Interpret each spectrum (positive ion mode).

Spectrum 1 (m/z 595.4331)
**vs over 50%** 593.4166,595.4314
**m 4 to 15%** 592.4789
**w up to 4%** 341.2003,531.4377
Formula candidates: C33H59N2O7+, score 0.89. Top candidate: [M+H]+ of C33H58N2O7. RT 608 s.

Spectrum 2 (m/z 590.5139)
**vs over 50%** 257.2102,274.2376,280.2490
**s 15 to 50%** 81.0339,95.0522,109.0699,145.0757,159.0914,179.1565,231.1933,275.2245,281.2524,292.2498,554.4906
Mass differences fit 2 H2O to 554.4906. By mass alone: 145.0757 C9H9N2+, 81.0339 C5H5O+. RT 602 s.

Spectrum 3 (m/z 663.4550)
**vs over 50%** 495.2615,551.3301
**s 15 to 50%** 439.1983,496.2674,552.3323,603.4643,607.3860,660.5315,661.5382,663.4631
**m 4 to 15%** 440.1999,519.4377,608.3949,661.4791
The ion is C42H64O4P+. This scan alone may not settle the call. RT 664 s.

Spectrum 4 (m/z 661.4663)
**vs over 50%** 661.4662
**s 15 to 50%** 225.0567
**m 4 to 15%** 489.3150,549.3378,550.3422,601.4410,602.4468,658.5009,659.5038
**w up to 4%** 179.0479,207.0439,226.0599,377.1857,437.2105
Best ion formula, uncertain: C37H66NaO8+. RT 612 s.

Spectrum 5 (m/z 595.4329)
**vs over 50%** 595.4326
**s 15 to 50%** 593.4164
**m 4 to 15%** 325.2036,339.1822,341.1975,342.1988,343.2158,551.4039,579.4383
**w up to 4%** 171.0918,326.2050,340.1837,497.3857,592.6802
By mass alone: 171.0918 C11H11N2+. RT 585 s.

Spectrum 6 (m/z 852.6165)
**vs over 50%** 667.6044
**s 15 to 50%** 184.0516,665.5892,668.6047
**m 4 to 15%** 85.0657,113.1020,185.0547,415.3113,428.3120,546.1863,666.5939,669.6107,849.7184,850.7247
Best ion formula, uncertain: C48H87NO9P+. RT 582 s.
Peak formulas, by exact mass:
  m/z 85.0657 C5H9O+
  m/z 428.3120 C20H47NO6P+
  m/z 666.5939 C41H81NO3P+
  m/z 667.6044 C45H79O3+

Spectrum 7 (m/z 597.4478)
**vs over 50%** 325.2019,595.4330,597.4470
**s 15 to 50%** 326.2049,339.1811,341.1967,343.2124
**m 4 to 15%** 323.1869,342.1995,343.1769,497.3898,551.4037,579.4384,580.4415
Formula candidates: C33H61N2O7+, score 0.82. Top candidate: [M+H]+ of C33H60N2O7. Under C33H61N2O7+: assigned ions: 579.4384 C33H59N2O6+, 551.4037 C31H55N2O6+, 343.2124 C18H31O6+, 341.1967 C18H29O6+, 339.1811 C18H27O6+, 325.2019 C18H29O5+. Mass differences fit C2H6O to 551.4037. RT 587 s.

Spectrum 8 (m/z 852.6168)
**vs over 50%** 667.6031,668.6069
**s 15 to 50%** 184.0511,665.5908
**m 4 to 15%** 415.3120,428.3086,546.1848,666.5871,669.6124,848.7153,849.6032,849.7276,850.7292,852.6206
Best ion formula, uncertain: C48H87NO9P+. RT 578 s.
Peak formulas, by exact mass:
  m/z 184.0511 C12H8O2+•
  m/z 667.6031 C45H79O3+
  m/z 852.6206 C48H87NO9P+ precursor

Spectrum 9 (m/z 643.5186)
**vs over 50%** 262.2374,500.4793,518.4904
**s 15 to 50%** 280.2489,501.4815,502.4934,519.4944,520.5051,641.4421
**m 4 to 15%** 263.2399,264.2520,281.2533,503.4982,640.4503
Best ion formula, uncertain: C36H72N2O5P+. Another ion of the same compound would help confirm this. RT 571 s.

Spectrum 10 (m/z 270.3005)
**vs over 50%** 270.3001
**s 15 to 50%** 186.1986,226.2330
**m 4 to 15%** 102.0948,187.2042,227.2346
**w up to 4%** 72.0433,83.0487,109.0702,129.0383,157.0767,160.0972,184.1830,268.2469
Not annotated. RT 676 s.

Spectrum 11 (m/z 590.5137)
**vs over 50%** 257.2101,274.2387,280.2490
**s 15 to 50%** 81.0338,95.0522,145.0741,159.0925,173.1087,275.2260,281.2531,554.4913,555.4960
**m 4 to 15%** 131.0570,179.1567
Mass differences fit 2 H2O to 554.4913. By mass alone: 81.0338 C5H5O+. RT 603 s.

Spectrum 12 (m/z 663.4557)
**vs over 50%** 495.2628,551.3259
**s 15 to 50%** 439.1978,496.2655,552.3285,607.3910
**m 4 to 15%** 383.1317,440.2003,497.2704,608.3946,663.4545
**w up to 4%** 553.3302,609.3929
The ion is C42H64O4P+. This scan alone may not settle the call. RT 663 s.

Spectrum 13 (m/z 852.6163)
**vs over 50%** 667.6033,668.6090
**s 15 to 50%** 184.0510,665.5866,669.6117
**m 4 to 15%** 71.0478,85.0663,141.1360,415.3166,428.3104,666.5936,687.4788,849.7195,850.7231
Best ion formula, uncertain: C48H87NO9P+. RT 572 s.
Peak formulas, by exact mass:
  m/z 184.0510 C12H8O2+•
  m/z 666.5936 C41H81NO3P+
  m/z 667.6033 C45H79O3+
  m/z 668.6090 C41H83NO3P+

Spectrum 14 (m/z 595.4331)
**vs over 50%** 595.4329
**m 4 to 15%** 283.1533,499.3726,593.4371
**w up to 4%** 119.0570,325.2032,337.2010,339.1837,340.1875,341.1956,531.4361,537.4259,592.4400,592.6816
Not annotated. RT 613 s.

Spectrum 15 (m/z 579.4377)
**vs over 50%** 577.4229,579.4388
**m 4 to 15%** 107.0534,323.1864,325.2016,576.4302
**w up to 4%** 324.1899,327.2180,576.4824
Formula candidates: C33H59N2O6+, score 0.30. RT 626 s.

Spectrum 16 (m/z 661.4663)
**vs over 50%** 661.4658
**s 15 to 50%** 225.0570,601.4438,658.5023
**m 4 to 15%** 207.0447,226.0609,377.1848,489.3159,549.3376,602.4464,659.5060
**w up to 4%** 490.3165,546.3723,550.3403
Best ion formula, uncertain: C37H66NaO8+. RT 613 s.

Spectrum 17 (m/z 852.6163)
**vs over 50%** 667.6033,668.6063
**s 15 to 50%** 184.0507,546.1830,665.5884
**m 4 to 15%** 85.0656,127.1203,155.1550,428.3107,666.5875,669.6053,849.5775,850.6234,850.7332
Best ion formula, uncertain: C48H87NO9P+. RT 580 s.

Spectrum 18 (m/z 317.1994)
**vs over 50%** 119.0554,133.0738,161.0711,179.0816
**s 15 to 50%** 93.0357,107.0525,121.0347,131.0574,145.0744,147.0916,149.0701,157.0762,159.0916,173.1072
By mass alone: 173.1072 C11H13N2+, 157.0762 C10H9N2+. RT 576 s.

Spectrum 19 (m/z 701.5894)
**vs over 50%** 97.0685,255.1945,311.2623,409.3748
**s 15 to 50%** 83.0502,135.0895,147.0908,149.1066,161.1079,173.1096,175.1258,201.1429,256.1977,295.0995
By mass alone: 161.1079 C10H13N2+. RT 638 s.

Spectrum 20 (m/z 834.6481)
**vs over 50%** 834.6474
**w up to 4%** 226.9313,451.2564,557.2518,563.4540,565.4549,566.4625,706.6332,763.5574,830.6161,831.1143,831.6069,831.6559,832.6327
Best ion formula, uncertain: C47H89NNaO9+. Another ion of the same compound would help confirm this. RT 675 s.

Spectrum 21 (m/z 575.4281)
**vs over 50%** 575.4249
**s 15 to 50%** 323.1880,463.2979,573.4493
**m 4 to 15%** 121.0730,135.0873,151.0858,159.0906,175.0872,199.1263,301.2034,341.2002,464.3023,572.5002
No annotation. RT 625 s.

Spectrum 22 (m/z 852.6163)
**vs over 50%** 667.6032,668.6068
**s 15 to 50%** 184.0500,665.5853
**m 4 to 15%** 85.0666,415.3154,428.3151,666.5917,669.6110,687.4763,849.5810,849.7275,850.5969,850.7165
Best ion formula, uncertain: C48H87NO9P+. RT 573 s.
Peak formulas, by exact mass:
  m/z 667.6032 C45H79O3+

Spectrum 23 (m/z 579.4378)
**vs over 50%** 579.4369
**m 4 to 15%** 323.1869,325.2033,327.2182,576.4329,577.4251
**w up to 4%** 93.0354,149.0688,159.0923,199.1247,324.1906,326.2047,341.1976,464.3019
No annotation. RT 622 s.

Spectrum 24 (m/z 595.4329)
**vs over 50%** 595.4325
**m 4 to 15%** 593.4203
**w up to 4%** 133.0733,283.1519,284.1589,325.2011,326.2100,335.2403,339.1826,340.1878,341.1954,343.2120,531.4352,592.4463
No confident match or formula. RT 611 s.

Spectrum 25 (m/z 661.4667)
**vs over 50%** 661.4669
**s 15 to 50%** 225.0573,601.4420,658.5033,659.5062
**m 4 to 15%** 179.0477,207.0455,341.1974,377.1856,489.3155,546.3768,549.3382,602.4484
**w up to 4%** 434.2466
Best ion formula, uncertain: C37H66NaO8+. RT 615 s.

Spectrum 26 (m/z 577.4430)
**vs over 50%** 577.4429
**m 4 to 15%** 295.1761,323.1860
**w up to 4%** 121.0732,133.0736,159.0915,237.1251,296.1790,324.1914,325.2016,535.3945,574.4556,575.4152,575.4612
Mass differences fit C3H6 to 535.3945. RT 609 s.

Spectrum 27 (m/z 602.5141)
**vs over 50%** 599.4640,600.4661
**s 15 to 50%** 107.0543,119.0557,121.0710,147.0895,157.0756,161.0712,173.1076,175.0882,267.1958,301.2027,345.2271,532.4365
By mass alone: 173.1076 C11H13N2+, 157.0756 C10H9N2+. RT 608 s.

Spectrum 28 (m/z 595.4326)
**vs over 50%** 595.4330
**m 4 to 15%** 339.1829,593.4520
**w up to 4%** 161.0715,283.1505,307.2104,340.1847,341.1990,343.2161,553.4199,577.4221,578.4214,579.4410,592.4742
Mass differences fit H2O to 577.4221, C2H2O to 553.4199. RT 599 s.

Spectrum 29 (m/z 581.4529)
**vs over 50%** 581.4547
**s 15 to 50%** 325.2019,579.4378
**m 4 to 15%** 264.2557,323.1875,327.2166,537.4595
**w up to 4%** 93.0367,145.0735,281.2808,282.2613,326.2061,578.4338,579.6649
Formula candidates: C33H61N2O6+, score 0.09. RT 635 s.

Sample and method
Source: Sarcophyton glaucum
Acquired on: maXis
Setting: Neco Channel
Latitude and longitude as deposited: 7.21 N, 134.38 E
Method: C18 reverse phase, ESI positive, maXis
Extract: dichloromethane-methanol (1:1)
Material: soft coral crude extract
Strain: S. glaucum clade D
Project: Sarcophyton coral samples from Palau
Keywords: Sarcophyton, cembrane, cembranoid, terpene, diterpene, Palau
